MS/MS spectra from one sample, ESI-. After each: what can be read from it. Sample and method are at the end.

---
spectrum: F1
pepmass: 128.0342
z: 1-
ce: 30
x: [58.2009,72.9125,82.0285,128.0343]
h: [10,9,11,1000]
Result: The ion is C5H6NO3-. A better scan would help confirm this. Observed at 7.4 min.

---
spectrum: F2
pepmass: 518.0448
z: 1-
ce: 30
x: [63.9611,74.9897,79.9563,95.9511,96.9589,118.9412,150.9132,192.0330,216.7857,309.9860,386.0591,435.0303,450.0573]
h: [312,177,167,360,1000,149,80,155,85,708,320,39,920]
ann: [null,"C2H3OS-",null,null,"HO4S-",null,null,"C6H10NO4S-",null,null,null,null,null]
Result: Tentative composition C14H25NNaO12S3-. This ion alone may not settle the call. (p = 0.71). Observed at 7.5 min.

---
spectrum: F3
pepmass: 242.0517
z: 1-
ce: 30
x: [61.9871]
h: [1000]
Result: Tentative composition C6H12NO9-. A better scan would help confirm this. (p = 0.74). Observed at 7.4 min.

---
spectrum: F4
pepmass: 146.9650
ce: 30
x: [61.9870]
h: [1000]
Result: Reads as inorganic or metal-containing ion. (p = 0.65). Observed at 7.4 min.

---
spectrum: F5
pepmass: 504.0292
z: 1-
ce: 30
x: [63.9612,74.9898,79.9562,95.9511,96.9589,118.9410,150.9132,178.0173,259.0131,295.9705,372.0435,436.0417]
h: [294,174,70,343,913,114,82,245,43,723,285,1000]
ann: [null,"C2H3OS-",null,null,"HO4S-",null,null,"C5H8NO4S-",null,null,null,null]
Result: The ion is C13H23NNaO12S3-. Likely class: Organooxygen compounds. This ion alone may not settle the call. (p = 0.97). Observed at 7.6 min.

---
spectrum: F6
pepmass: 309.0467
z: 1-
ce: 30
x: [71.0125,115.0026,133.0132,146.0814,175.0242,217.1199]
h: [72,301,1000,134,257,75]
ann: ["C3H3O2-","C4H3O4- loss of C6H10O7","C4H5O5- loss of C6H8O6",null,"C6H7O6- loss of C4H6O5",null]
Result: Tentative composition C10H13O11-. (p = 0.66). Observed at 7.7 min.

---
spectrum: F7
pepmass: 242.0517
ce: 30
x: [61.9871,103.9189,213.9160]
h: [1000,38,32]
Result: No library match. Formula candidates: C6H12NO9- (score 0.56, explains 61%). Precursor loses C6H12O6 to 61.9871. Observed at 7.5 min.

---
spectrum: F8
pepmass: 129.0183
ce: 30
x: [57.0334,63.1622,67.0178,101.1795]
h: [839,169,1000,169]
ann: ["C3H5O- loss of C2O3",null,"C4H3O- loss of CH2O3",null]
Result: The ion is C5H5O4-. (p = 1.00) The spectrum may be mixed. Observed at 7.4 min.

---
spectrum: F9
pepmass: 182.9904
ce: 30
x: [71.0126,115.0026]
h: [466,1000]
ann: ["C3H3O2- loss of C2HNaO4","C4H3O4- loss of CHNaO2"]
Result: Tentative composition C5H4NaO6-. This ion alone may not settle the call. (p = 0.67). Observed at 7.6 min.

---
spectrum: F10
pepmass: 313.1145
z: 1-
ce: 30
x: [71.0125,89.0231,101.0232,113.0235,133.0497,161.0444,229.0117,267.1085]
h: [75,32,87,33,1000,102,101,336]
ann: ["C3H3O2-",null,"C4H5O3-",null,"C5H9O4- loss of C6H12O6","C6H9O5- loss of C5H12O5",null,null]
Result: Tentative composition C11H21O10-. (p = 0.81). Observed at 7.5 min.

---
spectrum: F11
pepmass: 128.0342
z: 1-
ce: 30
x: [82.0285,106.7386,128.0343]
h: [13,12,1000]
ann: ["C4H4NO- loss of CH2O2",null,"C5H6NO3- (precursor)"]
Result: The ion is C5H6NO3-. A better scan would help confirm this. (p = 0.94). Observed at 7.7 min.

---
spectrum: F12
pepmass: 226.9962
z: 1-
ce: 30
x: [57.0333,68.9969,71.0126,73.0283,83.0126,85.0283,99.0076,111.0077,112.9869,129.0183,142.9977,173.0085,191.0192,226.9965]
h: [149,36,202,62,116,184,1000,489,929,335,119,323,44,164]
ann: ["C3H5O- loss of C3H3ClO6",null,"C3H3O2- loss of C3H5ClO5","C3H5O2- loss of C3H3ClO5","C4H3O2- loss of C2H5ClO5","C4H5O2- loss of C2H3ClO5","C4H3O3- loss of C2H5ClO4","C5H3O3- loss of CH5ClO4","C4HO4- loss of C2H7ClO3","C5H5O4- loss of CH3ClO3","C5H3O5- loss of CH5ClO2","C6H5O6- loss of H3ClO","C6H7O7- loss of HCl","C6H8ClO7- (precursor)"]
Result: C6H8ClO7-; most likely C6H9ClO7 as [M-H]-. No structure assigned. (p = 0.81). Observed at 7.5 min.
Structure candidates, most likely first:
  O=C1OC(C(O)CO)C2(O)OC12O as [M+Cl]-: 8%
  5-[(1S)-1,2-dihydroxyethyl]-4-hydroperoxyoxolane-2,3-dione, O=C1OC(C(O)CO)C(OO)C1=O as [M+Cl]-: 7%
  5-[(1S)-1,2-dihydroxyethyl]-3,3-dihydroxyoxolane-2,4-dione, O=C1OC(C(O)CO)C(=O)C1(O)O as [M+Cl]-: 6%
  O=C(O)C(O)C(O)C(Cl)C(O)C(=O)O as [M-H]- (in silico): 4%
  other: 75%

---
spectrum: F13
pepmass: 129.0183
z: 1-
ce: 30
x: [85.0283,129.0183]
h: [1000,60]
ann: ["C4H5O2- loss of CO2","C5H5O4- (precursor)"]
Result: The ion is C5H5O4-. A better scan would help confirm this. (p = 0.93). Observed at 7.7 min.

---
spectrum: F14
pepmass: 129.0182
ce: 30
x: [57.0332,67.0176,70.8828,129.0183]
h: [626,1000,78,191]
ann: ["C3H5O- loss of C2O3","C4H3O- loss of CH2O3",null,"C5H5O4- (precursor)"]
Result: The ion is C5H5O4-. A better scan would help confirm this. (p = 0.93). Observed at 7.6 min.

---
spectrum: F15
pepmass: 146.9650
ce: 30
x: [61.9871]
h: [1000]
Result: Reads as inorganic or metal-containing ion. A better scan would help confirm this. (p = 0.74). Observed at 7.5 min.

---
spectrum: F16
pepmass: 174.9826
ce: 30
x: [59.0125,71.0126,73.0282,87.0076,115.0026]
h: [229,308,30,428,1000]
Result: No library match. Formula: undetermined. The spectrum may be mixed. Observed at 7.7 min.

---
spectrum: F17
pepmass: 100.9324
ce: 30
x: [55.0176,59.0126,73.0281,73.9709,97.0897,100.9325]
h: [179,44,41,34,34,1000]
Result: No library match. Formula: undetermined. The spectrum may be mixed. Observed at 7.4 min.

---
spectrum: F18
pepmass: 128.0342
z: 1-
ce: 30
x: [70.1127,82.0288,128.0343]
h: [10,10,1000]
ann: [null,"C4H4NO- loss of CH2O2","C5H6NO3- (precursor)"]
Result: The ion is C5H6NO3-. A better scan would help confirm this. (p = 0.94). Observed at 7.5 min.

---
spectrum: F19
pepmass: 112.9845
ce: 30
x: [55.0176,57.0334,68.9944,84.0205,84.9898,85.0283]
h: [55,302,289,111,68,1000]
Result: The ion is C2F3O2-. Some main peaks are unassigned, so the spectrum may be mixed. Observed at 7.4 min.

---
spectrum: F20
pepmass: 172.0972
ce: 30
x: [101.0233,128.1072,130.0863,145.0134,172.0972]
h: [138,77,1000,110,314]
ann: ["C4H5O3- loss of C4H9N","C7H14NO- loss of CO2","C6H12NO2- loss of C2H2O",null,"C8H14NO3- (precursor)"]
Result: [M-H]- of C8H15NO3; a weak lead is N-acetyl-l-leucine, CC(=O)NC(CC(C)C)C(=O)O or something close to it. (p = 0.52). Observed at 7.7 min.
Structure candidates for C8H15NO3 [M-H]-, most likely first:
  N-acetyl-l-leucine, CC(=O)NC(CC(C)C)C(=O)O: 52%
  N-Acetyl-allo-isoleucine, CCC(C)C(NC(C)=O)C(=O)O: 19%
  other: 29%

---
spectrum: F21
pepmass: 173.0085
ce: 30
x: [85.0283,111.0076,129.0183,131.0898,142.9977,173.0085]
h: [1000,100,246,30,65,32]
ann: ["C4H5O2- loss of C2O4","C5H3O3- loss of CH2O3","C5H5O4- loss of CO2",null,"C5H3O5- loss of CH2O","C6H5O6- (precursor)"]
Result: Likely Aconitic acid, O=C(O)C=C(CC(=O)O)C(=O)O (C6H6O6, [M-H]-). (p = 0.87). Observed at 7.6 min.
Structure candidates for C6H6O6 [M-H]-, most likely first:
  Aconitic acid, O=C(O)C=C(CC(=O)O)C(=O)O: 87%
  other: 13%

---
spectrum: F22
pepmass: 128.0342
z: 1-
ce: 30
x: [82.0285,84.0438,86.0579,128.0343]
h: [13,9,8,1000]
ann: ["C4H4NO- loss of CH2O2","C4H6NO- loss of CO2",null,"C5H6NO3- (precursor)"]
Result: Tentative composition C5H6NO3-. A better scan would help confirm this. (p = 0.86). Observed at 7.6 min.

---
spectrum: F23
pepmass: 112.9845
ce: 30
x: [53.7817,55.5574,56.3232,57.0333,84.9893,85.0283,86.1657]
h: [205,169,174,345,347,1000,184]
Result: The ion is C2F3O2-. Some main peaks are unassigned, so the spectrum may be mixed. Observed at 7.6 min.

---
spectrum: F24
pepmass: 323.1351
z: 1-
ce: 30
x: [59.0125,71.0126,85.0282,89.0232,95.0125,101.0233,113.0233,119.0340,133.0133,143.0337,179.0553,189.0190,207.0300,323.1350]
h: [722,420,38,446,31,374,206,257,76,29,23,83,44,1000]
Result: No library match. Formula candidates: C13H23O9- (score 0.85, explains 92%). If C13H23O9-: fragments: 133.0133 C4H5O5-, 119.0340 C4H7O4-, 113.0233 C5H5O3-, 101.0233 C4H5O3-, 95.0125 C5H3O2-, 89.0232 C3H5O3-, 85.0282 C4H5O2-, 71.0126 C3H3O2-, 59.0125 C2H3O2-. Observed at 7.6 min.

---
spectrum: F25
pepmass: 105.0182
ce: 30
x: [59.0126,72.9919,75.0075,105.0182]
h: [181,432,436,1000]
ann: ["C2H3O2- loss of CH2O2","C2HO3- loss of CH4O","C2H3O3- loss of CH2O","C3H5O4- (precursor)"]
Result: Tentative composition C3H5O4-. (p = 0.85). Observed at 7.7 min.

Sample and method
Organism: Arabidopsis thaliana
MS platform: Thermo Q Exactive HF hybrid Orbitrap
Sample: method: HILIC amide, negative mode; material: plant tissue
Study: Arabidopsis Nit1 knockout metabolomics
